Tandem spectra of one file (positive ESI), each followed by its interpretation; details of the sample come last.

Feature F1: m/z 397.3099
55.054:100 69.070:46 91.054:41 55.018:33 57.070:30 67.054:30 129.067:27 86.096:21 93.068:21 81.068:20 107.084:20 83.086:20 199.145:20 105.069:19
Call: Small ions: 105.069 C8H9+, 93.068 C7H9+, 91.054 C7H7+, 86.096 C5H12N+, 83.086 C6H11+, 69.070 C5H9+, 67.054 C5H7+, 57.070 C4H9+, 55.054 C4H7+, 55.018 C3H3O+. Often a marker: 91.054 (benzyl or tropylium), 86.096 (leucine or isoleucine immonium); isomers are possible. RT 329 s.

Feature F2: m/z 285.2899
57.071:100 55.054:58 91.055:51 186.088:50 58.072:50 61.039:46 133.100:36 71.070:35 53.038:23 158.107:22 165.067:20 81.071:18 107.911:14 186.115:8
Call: Composition C17H37N2O+; not identified further. This scan alone may not settle the call. RT 331 s.

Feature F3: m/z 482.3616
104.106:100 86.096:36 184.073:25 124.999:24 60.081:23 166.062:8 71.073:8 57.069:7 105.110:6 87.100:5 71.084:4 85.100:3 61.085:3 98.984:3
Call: Ion C24H53NO6P+, likely [M+H]+ of C24H52NO6P; structure open. RT 333 s.
Fragment ions: m/z 57.069 C4H9+ | m/z 60.081 C3H10N+ | m/z 86.096 C5H12N+ | m/z 104.106 C5H14NO+ | m/z 124.999 C2H6O4P+ | m/z 166.062 C5H13NO3P+ | m/z 184.073 C5H15NO4P+

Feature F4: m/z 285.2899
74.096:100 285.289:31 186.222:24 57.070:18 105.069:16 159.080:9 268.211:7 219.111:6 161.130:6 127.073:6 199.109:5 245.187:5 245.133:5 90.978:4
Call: Composition C17H37N2O+; not identified further. This scan alone may not settle the call. RT 333 s.
Fragment ions: m/z 57.070 C4H9+ | m/z 74.096 C4H12N+ | m/z 105.069 C8H9+ (loss of C9H28N2O) | m/z 186.222 C12H28N+ (loss of C5H9NO) | m/z 285.289 C17H37N2O+ precursor

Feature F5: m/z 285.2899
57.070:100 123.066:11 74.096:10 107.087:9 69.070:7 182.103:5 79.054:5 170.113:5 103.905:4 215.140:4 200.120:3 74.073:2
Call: Ion C17H37N2O+, likely [M+H]+ of C17H36N2O; structure open. RT 333 s.
Candidates for C17H36N2O [M+H]+, with the chance of each: 13% N-[3-(Dimethylamino)propyl]dodecanamide, CCCCCCCCCCCC(=O)NCCCN(C)C | 87% something else
Fragment ions: m/z 57.070 C4H9+ | m/z 69.070 C5H9+ | m/z 74.096 C4H12N+ | m/z 79.054 C6H7+

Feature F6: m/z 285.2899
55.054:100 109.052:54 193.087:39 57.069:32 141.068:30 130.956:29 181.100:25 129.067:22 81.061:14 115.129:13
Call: Composition C17H37N2O+; not identified further. This scan alone may not settle the call. RT 333 s.

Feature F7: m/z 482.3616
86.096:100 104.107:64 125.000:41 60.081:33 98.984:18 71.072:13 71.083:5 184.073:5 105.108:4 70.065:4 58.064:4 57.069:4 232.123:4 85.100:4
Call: Ion C24H53NO6P+, likely [M+H]+ of C24H52NO6P; structure open. RT 334 s.
Fragment ions: m/z 58.064 C3H8N+ | m/z 60.081 C3H10N+ | m/z 70.065 C4H8N+ | m/z 86.096 C5H12N+ | m/z 98.984 H4O4P+ | m/z 104.107 C5H14NO+ | m/z 125.000 C2H6O4P+ | m/z 184.073 C5H15NO4P+

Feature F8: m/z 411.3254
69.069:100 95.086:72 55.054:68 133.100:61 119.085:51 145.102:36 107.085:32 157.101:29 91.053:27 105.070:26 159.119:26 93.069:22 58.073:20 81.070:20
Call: Small ions: 133.100 C10H13+, 119.085 C9H11+, 107.085 C8H11+, 93.069 C7H9+, 81.070 C6H9+, 69.069 C5H9+, 55.054 C4H7+. RT 335 s.

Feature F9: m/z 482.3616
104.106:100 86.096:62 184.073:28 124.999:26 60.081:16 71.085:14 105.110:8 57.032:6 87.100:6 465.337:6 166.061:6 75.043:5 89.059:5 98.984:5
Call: Ion C24H53NO6P+, likely [M+H]+ of C24H52NO6P; structure open. RT 335 s.
Fragment ions: m/z 57.032 C3H5O+ | m/z 60.081 C3H10N+ | m/z 71.085 C5H11+ | m/z 75.043 C3H7O2+ | m/z 86.096 C5H12N+ | m/z 98.984 H4O4P+ | m/z 104.106 C5H14NO+ | m/z 124.999 C2H6O4P+ | m/z 166.061 C5H13NO3P+ | m/z 184.073 C5H15NO4P+

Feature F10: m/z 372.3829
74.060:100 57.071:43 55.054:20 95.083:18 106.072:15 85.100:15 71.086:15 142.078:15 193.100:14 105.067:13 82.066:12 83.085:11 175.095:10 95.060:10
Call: Best ion formula, uncertain: C23H50NO2+. RT 336 s.
Candidates for C23H46O2 [M+NH4]+, with the chance of each: 10% Tricosanoate, CCCCCCCCCCCCCCCCCCCCCCC(=O)O | 90% something else
Fragment ions: m/z 55.054 C4H7+ | m/z 71.086 C5H11+ | m/z 74.060 C3H8NO+ | m/z 83.085 C6H11+ | m/z 85.100 C6H13+

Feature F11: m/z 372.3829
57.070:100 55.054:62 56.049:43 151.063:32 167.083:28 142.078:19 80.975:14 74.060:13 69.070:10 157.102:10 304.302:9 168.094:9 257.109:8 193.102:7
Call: Best ion formula, uncertain: C23H50NO2+. RT 336 s.
Candidates for C23H46O2 [M+NH4]+, with the chance of each: 30% Tricosanoate, CCCCCCCCCCCCCCCCCCCCCCC(=O)O | 70% something else
Fragment ions: m/z 55.054 C4H7+ | m/z 56.049 C3H6N+ | m/z 57.070 C4H9+ | m/z 69.070 C5H9+ | m/z 74.060 C3H8NO+

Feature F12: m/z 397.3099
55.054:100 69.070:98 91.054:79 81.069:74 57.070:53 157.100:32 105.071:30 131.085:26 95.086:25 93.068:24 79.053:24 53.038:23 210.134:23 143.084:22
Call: Ion C27H41O2+, likely [M+H]+ of C27H40O2; structure open. RT 337 s.
Candidates for C27H40O2 [M+H]+, with the chance of each: 38% CC(C)CCCC(C)C1CCC2C3C=CC4=CC(=O)C5OC5C4(C)C3CCC12C | 4% CC(C)CCCC(C)C1CCC2C3C4OC4C4=CC(=O)C=CC4(C)C3CCC12C | 58% something else
Fragment ions: m/z 53.038 C4H5+ | m/z 55.054 C4H7+ | m/z 57.070 C4H9+ | m/z 69.070 C5H9+ | m/z 79.053 C6H7+ | m/z 81.069 C6H9+ | m/z 91.054 C7H7+ | m/z 95.086 C7H11+ | m/z 131.085 C10H11+ | m/z 143.084 C11H11+ | m/z 157.100 C12H13+

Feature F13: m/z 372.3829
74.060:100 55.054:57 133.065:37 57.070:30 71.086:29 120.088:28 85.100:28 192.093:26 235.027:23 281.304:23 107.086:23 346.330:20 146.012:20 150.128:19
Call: Composition C23H50NO2+; not identified further. This scan alone may not settle the call. RT 337 s.

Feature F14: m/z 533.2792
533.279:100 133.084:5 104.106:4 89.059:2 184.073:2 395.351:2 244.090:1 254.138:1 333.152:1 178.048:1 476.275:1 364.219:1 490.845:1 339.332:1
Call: Small ions: 104.106 C5H14NO+, 89.059 C4H9O2+. Often a marker: 104.106 (choline), 89.059 (polyethylene glycol unit); isomers are possible. RT 338 s.

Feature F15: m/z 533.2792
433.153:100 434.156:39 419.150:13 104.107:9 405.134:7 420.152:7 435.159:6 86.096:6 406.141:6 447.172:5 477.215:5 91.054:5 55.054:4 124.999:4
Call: Tentatively 2-Anilino-3-methyl-6-(dibutylamino)fluoran, CCCCN(CCCC)c1ccc2c(c1)Oc1cc(C)c(Nc3ccccc3)cc1C21OC(=O)c2ccccc21 (C35H36N2O3, [M+H]+). RT 338 s.
Candidates for C35H36N2O3 [M+H]+, with the chance of each: 59% 2-Anilino-3-methyl-6-(dibutylamino)fluoran, CCCCN(CCCC)c1ccc2c(c1)Oc1cc(C)c(Nc3ccccc3)cc1C21OC(=O)c2ccccc21 | 41% something else
Fragment ions: m/z 55.054 C4H7+ | m/z 86.096 C5H12N+ | m/z 91.054 C7H7+ | m/z 104.107 C5H14NO+ | m/z 406.141 C27H20NO3+ (loss of C8H17N) | m/z 419.150 C28H21NO3+• | m/z 433.153 C28H21N2O3+ (loss of C7H16) | m/z 477.215 C31H29N2O3+ (loss of C4H8)

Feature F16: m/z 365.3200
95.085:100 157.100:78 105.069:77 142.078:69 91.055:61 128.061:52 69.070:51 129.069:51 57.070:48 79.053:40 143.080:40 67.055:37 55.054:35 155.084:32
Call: Ion C27H41+, likely [M+H-2H2O]+ of C27H44O2; structure open. Likely class: Steroids and steroid derivatives. This scan alone may not settle the call. RT 339 s.
Fragment ions: m/z 55.054 C4H7+ | m/z 57.070 C4H9+ | m/z 67.055 C5H7+ | m/z 69.070 C5H9+ | m/z 79.053 C6H7+ | m/z 91.055 C7H7+ | m/z 95.085 C7H11+ | m/z 105.069 C8H9+ | m/z 128.061 C10H8+• | m/z 129.069 C10H9+ | m/z 157.100 C12H13+

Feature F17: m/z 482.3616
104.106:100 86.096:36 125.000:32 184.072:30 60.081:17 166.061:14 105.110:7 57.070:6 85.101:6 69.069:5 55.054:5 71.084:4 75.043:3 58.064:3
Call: Ion C24H53NO6P+, likely [M+H]+ of C24H52NO6P; structure open. RT 339 s.
Fragment ions: m/z 55.054 C4H7+ | m/z 57.070 C4H9+ | m/z 60.081 C3H10N+ | m/z 69.069 C5H9+ | m/z 71.084 C5H11+ | m/z 85.101 C6H13+ | m/z 86.096 C5H12N+ | m/z 104.106 C5H14NO+ | m/z 125.000 C2H6O4P+ | m/z 166.061 C5H13NO3P+ | m/z 184.072 C5H15NO4P+

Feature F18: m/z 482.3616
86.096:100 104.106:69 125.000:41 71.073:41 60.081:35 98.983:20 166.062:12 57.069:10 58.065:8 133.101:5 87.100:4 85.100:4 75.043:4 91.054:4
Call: Ion C24H53NO6P+, likely [M+H]+ of C24H52NO6P; structure open. Likely class: Glycerophospholipids. RT 339 s.
Fragment ions: m/z 57.069 C4H9+ | m/z 58.065 C3H8N+ | m/z 60.081 C3H10N+ | m/z 75.043 C3H7O2+ | m/z 85.100 C6H13+ | m/z 86.096 C5H12N+ | m/z 98.983 H4O4P+ | m/z 104.106 C5H14NO+ | m/z 125.000 C2H6O4P+ | m/z 133.101 C10H13+ | m/z 166.062 C5H13NO3P+

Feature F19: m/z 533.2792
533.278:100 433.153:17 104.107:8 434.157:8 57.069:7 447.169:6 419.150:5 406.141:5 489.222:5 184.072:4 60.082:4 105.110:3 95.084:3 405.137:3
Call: Likely 2-Anilino-3-methyl-6-(dibutylamino)fluoran, CCCCN(CCCC)c1ccc2c(c1)Oc1cc(C)c(Nc3ccccc3)cc1C21OC(=O)c2ccccc21 or a close isomer (C35H36N2O3, [M+H]+). RT 340 s.

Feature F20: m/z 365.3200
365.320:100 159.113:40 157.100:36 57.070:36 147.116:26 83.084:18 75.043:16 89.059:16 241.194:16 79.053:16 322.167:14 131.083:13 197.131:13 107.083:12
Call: Best ion formula, uncertain: C27H41+. This scan alone may not settle the call. RT 341 s.

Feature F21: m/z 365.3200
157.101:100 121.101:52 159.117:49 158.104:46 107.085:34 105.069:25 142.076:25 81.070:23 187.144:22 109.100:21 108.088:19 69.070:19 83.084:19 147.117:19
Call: Ion C27H41+, likely [M+H-2H2O]+ of C27H44O2; structure open. This scan alone may not settle the call. RT 341 s.
Fragment ions: m/z 69.070 C5H9+ | m/z 81.070 C6H9+ | m/z 83.084 C6H11+ | m/z 105.069 C8H9+ | m/z 107.085 C8H11+ | m/z 109.100 C8H13+ | m/z 121.101 C9H13+ | m/z 147.117 C11H15+ | m/z 157.101 C12H13+ | m/z 159.117 C12H15+

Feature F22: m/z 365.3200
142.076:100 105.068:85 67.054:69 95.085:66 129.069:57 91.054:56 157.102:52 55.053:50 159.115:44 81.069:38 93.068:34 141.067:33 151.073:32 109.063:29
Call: Ion C27H41+, likely [M+H-2H2O]+ of C27H44O2; structure open. This scan alone may not settle the call. RT 341 s.
Fragment ions: m/z 55.053 C4H7+ | m/z 67.054 C5H7+ | m/z 81.069 C6H9+ | m/z 91.054 C7H7+ | m/z 95.085 C7H11+ | m/z 129.069 C10H9+ | m/z 142.076 C11H10+• | m/z 159.115 C12H15+

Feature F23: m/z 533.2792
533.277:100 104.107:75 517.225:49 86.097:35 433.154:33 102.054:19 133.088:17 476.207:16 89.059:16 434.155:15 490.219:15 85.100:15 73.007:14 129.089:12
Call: Likely 2-Anilino-3-methyl-6-(dibutylamino)fluoran, CCCCN(CCCC)c1ccc2c(c1)Oc1cc(C)c(Nc3ccccc3)cc1C21OC(=O)c2ccccc21 or a close isomer (C35H36N2O3, [M+H]+). This scan alone may not settle the call. RT 341 s.
Candidates for C35H36N2O3 [M+H]+, with the chance of each: 27% 2-Anilino-3-methyl-6-(dibutylamino)fluoran, CCCCN(CCCC)c1ccc2c(c1)Oc1cc(C)c(Nc3ccccc3)cc1C21OC(=O)c2ccccc21 | 3% CCN(CCCC(C)C)c1ccc2c(c1)Oc1cc(C)c(Nc3ccccc3)cc1C21OC(=O)c2ccccc21 (in silico) | 3% Cc1cc2c(cc1Nc1ccccc1)C1(OC(=O)c3ccccc31)c1ccc(N(CC(C)C)CC(C)C)cc1O2 | 67% something else
Fragment ions: m/z 85.100 C6H13+ | m/z 86.097 C5H12N+ | m/z 102.054 C4H8NO2+ | m/z 104.107 C5H14NO+ | m/z 433.154 C28H21N2O3+ (loss of C7H16) | m/z 476.207 C31H28N2O3+• | m/z 533.277 C35H37N2O3+ precursor

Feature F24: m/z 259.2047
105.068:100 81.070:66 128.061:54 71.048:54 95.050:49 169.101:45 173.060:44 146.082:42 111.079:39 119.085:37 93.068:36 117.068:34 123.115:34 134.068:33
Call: Best ion formula, uncertain: C18H27O+. RT 342 s.
Fragment ions: m/z 71.048 C4H7O+ (loss of C14H20) | m/z 81.070 C6H9+ (loss of C12H18O) | m/z 105.068 C8H9+ (loss of C10H18O) | m/z 111.079 C7H11O+ (loss of C11H16) | m/z 119.085 C9H11+ (loss of C9H16O) | m/z 123.115 C9H15+ (loss of C9H12O) | m/z 128.061 C10H8+•

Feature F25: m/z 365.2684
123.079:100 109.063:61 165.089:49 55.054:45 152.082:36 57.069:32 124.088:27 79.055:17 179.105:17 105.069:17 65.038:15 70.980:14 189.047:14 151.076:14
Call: Best ion formula, uncertain: C22H37O4+. RT 344 s.
Candidates, with the chance of each: 26% misoprostol, CCCCC(C)(O)CC=CC1C(O)CC(=O)C1CCCCCCC(=O)OC as [M+H-H2O]+ | 5% 4-hydroxy-3-nonanoyl-6-octylpyran-2-one, CCCCCCCCC(=O)c1c(O)cc(CCCCCCCC)oc1=O as [M+H]+ | 69% something else
Fragment ions: m/z 55.054 C4H7+ | m/z 57.069 C4H9+ | m/z 65.038 C5H5+ | m/z 105.069 C8H9+ | m/z 109.063 C7H9O+ | m/z 123.079 C8H11O+ | m/z 151.076 C9H11O2+ | m/z 152.082 C9H12O2+• | m/z 165.089 C10H13O2+ | m/z 179.105 C11H15O2+ (loss of C11H22O2)

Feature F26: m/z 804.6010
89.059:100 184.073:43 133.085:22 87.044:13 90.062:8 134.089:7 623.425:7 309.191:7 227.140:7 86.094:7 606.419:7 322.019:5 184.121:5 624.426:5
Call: Small ions: 89.059 C4H9O2+, 87.044 C4H7O2+. Often a marker: 89.059 (polyethylene glycol unit); isomers are possible. RT 345 s.

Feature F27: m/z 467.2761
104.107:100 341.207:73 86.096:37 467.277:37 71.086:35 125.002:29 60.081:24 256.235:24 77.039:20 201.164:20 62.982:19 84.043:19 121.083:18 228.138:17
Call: Tentatively Acetildenafil, CCCc1nn(C)c2c(=O)nc(-c3cc(C(=O)CN4CCN(CC)CC4)ccc3OCC)[nH]c12 (C25H34N6O3, [M+H]+). This scan alone may not settle the call. RT 346 s.
Candidates for C25H34N6O3 [M+H]+, with the chance of each: 66% Acetildenafil, CCCc1nn(C)c2c(=O)nc(-c3cc(C(=O)CN4CCN(CC)CC4)ccc3OCC)[nH]c12 | 34% something else
Fragment ions: m/z 60.081 C3H10N+ | m/z 71.086 C5H11+ | m/z 77.039 C6H5+ | m/z 86.096 C5H12N+ | m/z 104.107 C5H14NO+ | m/z 228.138 C15H18NO+ | m/z 341.207 C18H25N6O+ (loss of C7H10O2) | m/z 467.277 C25H35N6O3+ precursor

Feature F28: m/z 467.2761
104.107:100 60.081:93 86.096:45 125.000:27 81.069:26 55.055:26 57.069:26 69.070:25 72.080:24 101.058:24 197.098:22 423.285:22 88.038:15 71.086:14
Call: Tentatively Acetildenafil, CCCc1nn(C)c2c(=O)nc(-c3cc(C(=O)CN4CCN(CC)CC4)ccc3OCC)[nH]c12 (C25H34N6O3, [M+H]+). This scan alone may not settle the call. RT 346 s.
Candidates for C25H34N6O3 [M+H]+, with the chance of each: 66% Acetildenafil, CCCc1nn(C)c2c(=O)nc(-c3cc(C(=O)CN4CCN(CC)CC4)ccc3OCC)[nH]c12 | 34% something else
Fragment ions: m/z 55.055 C4H7+ | m/z 57.069 C4H9+ | m/z 60.081 C3H10N+ | m/z 69.070 C5H9+ | m/z 71.086 C5H11+ | m/z 72.080 C4H10N+ | m/z 81.069 C6H9+ | m/z 86.096 C5H12N+ | m/z 88.038 C3H6NO2+ | m/z 104.107 C5H14NO+ | m/z 423.285 C24H35N6O+ (loss of CO2)

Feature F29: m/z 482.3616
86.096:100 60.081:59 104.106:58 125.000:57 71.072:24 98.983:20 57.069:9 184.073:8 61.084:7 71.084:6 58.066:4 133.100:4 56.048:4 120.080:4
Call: Ion C24H53NO6P+, likely [M+H]+ of C24H52NO6P; structure open. RT 346 s.
Fragment ions: m/z 56.048 C3H6N+ | m/z 57.069 C4H9+ | m/z 60.081 C3H10N+ | m/z 86.096 C5H12N+ | m/z 98.983 H4O4P+ | m/z 104.106 C5H14NO+ | m/z 120.080 C8H10N+ | m/z 125.000 C2H6O4P+ | m/z 133.100 C10H13+ | m/z 184.073 C5H15NO4P+

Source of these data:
Organism: Tunicata
Instrument: 6545 Q-TOF LC/MS
Preparation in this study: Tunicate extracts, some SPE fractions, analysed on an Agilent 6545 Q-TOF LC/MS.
Method: Agilent 6545 Q-TOF LC/MS
Material: tunicate
Study: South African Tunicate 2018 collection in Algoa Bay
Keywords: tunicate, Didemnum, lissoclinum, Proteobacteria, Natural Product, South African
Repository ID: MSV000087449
